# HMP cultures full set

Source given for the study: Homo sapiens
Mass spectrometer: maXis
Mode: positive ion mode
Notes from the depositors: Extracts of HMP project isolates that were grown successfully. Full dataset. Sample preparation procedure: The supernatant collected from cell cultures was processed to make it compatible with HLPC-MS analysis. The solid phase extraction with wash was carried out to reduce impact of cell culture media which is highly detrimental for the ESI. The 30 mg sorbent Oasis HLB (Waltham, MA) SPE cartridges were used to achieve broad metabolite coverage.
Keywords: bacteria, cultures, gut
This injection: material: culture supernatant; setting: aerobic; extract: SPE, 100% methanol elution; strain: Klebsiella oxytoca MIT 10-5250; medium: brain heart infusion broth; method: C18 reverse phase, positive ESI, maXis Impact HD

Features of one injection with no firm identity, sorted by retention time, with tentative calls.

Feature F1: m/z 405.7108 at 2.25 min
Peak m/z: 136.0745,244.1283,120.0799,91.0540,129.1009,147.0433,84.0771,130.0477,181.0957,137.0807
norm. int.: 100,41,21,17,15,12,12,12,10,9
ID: Low-mass fragments fit 91.0540 C7H7+. No formula scored well. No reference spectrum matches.

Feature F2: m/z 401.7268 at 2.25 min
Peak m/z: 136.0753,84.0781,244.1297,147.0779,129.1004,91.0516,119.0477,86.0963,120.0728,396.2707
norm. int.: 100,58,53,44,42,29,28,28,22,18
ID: Low-mass fragments fit 86.0963 C5H12N+. No formula scored well. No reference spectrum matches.

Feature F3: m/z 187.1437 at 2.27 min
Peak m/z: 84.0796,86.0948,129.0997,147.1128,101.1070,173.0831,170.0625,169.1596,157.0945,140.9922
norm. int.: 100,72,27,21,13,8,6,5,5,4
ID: Ion formula C9H19N2O2+; adduct and structure open. This scan alone may not settle the call. Confidence 0.97.
Peak assignments: 147.1128 = C6H15N2O2+ loss of C3H4 | 101.1070 = C5H13N2+ loss of C4H6O2 | 84.0796 = C5H10N+ loss of C4H9NO2

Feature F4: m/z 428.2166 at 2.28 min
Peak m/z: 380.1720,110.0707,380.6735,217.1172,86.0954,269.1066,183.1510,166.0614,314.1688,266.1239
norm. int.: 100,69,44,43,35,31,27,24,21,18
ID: Low-mass fragments fit 86.0954 C5H12N+. No formula scored well. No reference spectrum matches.

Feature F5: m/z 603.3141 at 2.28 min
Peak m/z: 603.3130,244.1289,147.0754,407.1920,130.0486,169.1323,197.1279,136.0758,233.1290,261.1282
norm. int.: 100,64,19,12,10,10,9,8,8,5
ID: Likely CC(C)C(N)C(=O)N1CCCC1C(=O)NC(Cc1ccc(O)cc1)C(=O)N1CCCC1C(=O)NC(CCC(N)=O)C(=O)O or a close isomer (C29H42N6O8, [M+H]+). Likely class: Polypeptides. Confidence 0.75.
Candidates for C29H42N6O8 [M+H]+, with the chance of each: CC(C)C(N)C(=O)N1CCCC1C(=O)NC(Cc1ccc(O)cc1)C(=O)N1CCCC1C(=O)NC(CCC(N)=O)C(=O)O 75% | not listed 25%
Peak assignments: 603.3130 = C29H43N6O8+ (precursor) | 407.1920 = C19H27N4O6+ loss of C10H16N2O2 | 244.1289 = C10H18N3O4+ | 233.1290 = C13H17N2O2+ | 197.1279 = C10H17N2O2+ | 169.1323 = C9H17N2O+ | 147.0754 = C5H11N2O3+ | 136.0758 = C8H10NO+ | 130.0486 = C5H8NO3+

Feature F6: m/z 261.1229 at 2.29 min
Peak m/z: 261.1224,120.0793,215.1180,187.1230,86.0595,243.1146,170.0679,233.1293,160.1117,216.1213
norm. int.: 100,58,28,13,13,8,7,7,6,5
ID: Likely cyclo(-L-Phe-D-6-Hyp), O=C1C(Cc2ccccc2)N=C(O)C2(O)CCCN12 or a close isomer (C14H16N2O3, [M+H]+). Confidence 0.72.
Candidates for C14H16N2O3 [M+H]+, with the chance of each: cyclo(Phe-4-Hyp), O=C1C(Cc2ccccc2)N=C(O)C2CC(O)CN12 30% | cyclo(-L-Phe-D-6-Hyp), O=C1C(Cc2ccccc2)N=C(O)C2(O)CCCN12 22% | O=C1NC(Cc2ccccc2)C(=O)N2CCC(O)C12 8% | 3S-hydroxylcyclo(S-Pro-S-Phe), O=C1NC(Cc2ccccc2)C(=O)N2C(O)CCC12 6% | not listed 34%
Peak assignments: 261.1224 = C14H17N2O3+ (precursor) | 233.1293 = C13H17N2O2+ loss of CO | 215.1180 = C13H15N2O+ loss of CH2O2 | 187.1230 = C12H15N2+ loss of C2H2O3 | 170.0679 = C7H10N2O3+• | 160.1117 = C11H14N+ loss of C3H3NO3 | 120.0793 = C8H10N+ loss of C6H7NO3 | 86.0595 = C4H8NO+ loss of C10H9NO2

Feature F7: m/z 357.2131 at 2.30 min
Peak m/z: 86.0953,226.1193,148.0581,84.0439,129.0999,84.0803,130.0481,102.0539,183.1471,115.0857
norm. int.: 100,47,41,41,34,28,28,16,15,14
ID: C16H29N4O5+; most likely C16H28N4O5 as [M+H]+. No structure assigned. Confidence 0.84.
Peak assignments: 115.0857 = C5H11N2O+ | 102.0539 = C4H8NO2+ | 86.0953 = C5H12N+ | 84.0803 = C5H10N+ | 84.0439 = C4H6NO+

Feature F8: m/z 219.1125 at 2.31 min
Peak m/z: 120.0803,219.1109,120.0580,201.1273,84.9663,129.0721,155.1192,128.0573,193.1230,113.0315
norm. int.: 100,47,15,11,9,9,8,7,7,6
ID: C12H15N2O2+; most likely C12H14N2O2 as [M+H]+. No structure assigned. Confidence 0.76.
Peak assignments: 219.1109 = C12H15N2O2+ (precursor) | 120.0803 = C8H10N+ loss of C4H5NO2

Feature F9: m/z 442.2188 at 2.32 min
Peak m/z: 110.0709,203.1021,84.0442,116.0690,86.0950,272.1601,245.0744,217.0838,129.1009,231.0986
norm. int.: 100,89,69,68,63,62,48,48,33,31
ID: Low-mass fragments fit 116.0690 C5H10NO2+, 86.0950 C5H12N+, 84.0442 C4H6NO+. Tentative formulas, best first: C20H32N3O8+ (89% of fragment height). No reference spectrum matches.

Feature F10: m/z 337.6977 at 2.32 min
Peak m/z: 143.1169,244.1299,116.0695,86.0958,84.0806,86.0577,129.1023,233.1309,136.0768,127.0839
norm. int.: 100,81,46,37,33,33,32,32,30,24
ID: Low-mass fragments fit 116.0695 C5H10NO2+, 86.0958 C5H12N+, 84.0806 C5H10N+. No formula scored well. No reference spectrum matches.

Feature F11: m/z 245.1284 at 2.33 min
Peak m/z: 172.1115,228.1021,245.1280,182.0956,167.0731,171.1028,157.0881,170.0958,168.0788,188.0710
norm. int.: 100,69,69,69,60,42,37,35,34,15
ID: Tentatively CC1(C)NC(C(=O)O)Cc2c1[nH]c1ccccc21 or a related isomer (C14H16N2O2, [M+H]+). Confidence 0.50.
Candidates for C14H16N2O2 [M+H]+, with the chance of each: CC1(C)NC(C(=O)O)Cc2c1[nH]c1ccccc21 36% | CCC1NC(C(=O)O)Cc2c1[nH]c1ccccc21 18% | not listed 46%
Peak assignments: 245.1280 = C14H17N2O2+ (precursor) | 228.1021 = C14H14NO2+ loss of NH3 | 188.0710 = C11H10NO2+ loss of C3H7N | 182.0956 = C13H12N+ loss of CH5NO2 | 172.1115 = C12H14N+ loss of C2H3NO2 | 171.1028 = C12H13N+• | 170.0958 = C12H12N+ loss of C2H5NO2 | 167.0731 = C12H9N+• | 157.0881 = C11H11N+•

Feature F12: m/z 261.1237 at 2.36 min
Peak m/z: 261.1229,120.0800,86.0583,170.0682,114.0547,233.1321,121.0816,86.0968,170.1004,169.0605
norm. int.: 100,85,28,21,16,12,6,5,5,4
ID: C14H17N2O3+; most likely C14H16N2O3 as [M+H]+. No structure assigned. This scan alone may not settle the call. Confidence 0.86.
Candidates for C14H16N2O3 [M+H]+, with the chance of each: cyclo(Phe-4-Hyp), O=C1C(Cc2ccccc2)N=C(O)C2CC(O)CN12 12% | not listed 88%
Peak assignments: 261.1229 = C14H17N2O3+ (precursor) | 170.0682 = C7H10N2O3+• | 169.0605 = C7H9N2O3+ loss of C7H8 | 120.0800 = C8H10N+ loss of C6H7NO3 | 114.0547 = C5H8NO2+ loss of C9H9NO | 86.0968 = C5H12N+ loss of C9H5NO3

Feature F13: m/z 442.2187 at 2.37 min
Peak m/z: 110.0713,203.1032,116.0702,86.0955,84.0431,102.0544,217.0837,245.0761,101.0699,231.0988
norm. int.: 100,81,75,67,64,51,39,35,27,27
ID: Low-mass fragments fit 116.0702 C5H10NO2+, 102.0544 C4H8NO2+, 101.0699 C4H9N2O+, 86.0955 C5H12N+. No formula scored well. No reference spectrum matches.

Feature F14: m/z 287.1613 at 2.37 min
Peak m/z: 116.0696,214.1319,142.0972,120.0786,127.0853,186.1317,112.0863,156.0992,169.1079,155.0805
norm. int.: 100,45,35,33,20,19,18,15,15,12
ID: Low-mass fragments fit 116.0696 C5H10NO2+. No formula scored well. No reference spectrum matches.

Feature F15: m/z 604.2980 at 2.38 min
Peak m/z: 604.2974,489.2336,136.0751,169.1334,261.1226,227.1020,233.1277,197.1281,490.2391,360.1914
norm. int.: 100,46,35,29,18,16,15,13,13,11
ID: Likely beta-casochemotide-1, CC(C)C(NC(=O)C1CCCN1C(=O)C(N)Cc1ccc(O)cc1)C(=O)NC(CCC(=O)O)C(=O)N1CCCC1C(=O)O or a close isomer (C29H41N5O9, [M+H]+). Confidence 0.78.
Candidates for C29H41N5O9 [M+H]+, with the chance of each: beta-casochemotide-1, CC(C)C(NC(=O)C1CCCN1C(=O)C(N)Cc1ccc(O)cc1)C(=O)NC(CCC(=O)O)C(=O)N1CCCC1C(=O)O 78% | not listed 22%
Peak assignments: 604.2974 = C29H42N5O9+ (precursor) | 489.2336 = C24H33N4O7+ loss of C5H9NO2 | 360.1914 = C19H26N3O4+ | 261.1226 = C14H17N2O3+ | 233.1277 = C13H17N2O2+ | 227.1020 = C10H15N2O4+ | 197.1281 = C10H17N2O2+ | 169.1334 = C9H17N2O+ | 136.0751 = C8H10NO+
